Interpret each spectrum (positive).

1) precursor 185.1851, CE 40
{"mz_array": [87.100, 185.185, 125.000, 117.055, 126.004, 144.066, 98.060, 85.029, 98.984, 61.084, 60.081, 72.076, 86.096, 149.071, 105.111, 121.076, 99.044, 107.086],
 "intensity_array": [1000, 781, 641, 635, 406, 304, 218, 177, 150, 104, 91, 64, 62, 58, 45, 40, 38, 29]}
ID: Unknown. The spectrum may be mixed. It comes off at 9.4 min.

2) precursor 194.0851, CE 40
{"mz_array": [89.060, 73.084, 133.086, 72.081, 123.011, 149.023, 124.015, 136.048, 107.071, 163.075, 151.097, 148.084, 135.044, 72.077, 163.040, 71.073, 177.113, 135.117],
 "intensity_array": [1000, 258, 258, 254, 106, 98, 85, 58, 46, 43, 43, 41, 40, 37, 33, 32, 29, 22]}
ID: Tentative composition C7H16NO3S+. (p = 0.73). It comes off at 9.4 min.
Annotated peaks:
133.086 C6H13O3+ loss of CH3NS
123.011 C3H7O3S+ loss of C4H9N
107.071 C4H11O3+ loss of C3H5NS
89.060 C4H9O2+
72.081 C4H10N+

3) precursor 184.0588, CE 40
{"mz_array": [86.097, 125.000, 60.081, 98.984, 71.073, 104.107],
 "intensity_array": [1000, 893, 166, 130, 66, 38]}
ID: By mass alone: 60.081 C3H10N+. The spectrum may be mixed. It comes off at 9.4 min.

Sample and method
Mass spectrometer: Thermo Q Exactive HF-X Orbitrap
Method: positive ion data-dependent MS/MS
Run type: pooled QC
Sample: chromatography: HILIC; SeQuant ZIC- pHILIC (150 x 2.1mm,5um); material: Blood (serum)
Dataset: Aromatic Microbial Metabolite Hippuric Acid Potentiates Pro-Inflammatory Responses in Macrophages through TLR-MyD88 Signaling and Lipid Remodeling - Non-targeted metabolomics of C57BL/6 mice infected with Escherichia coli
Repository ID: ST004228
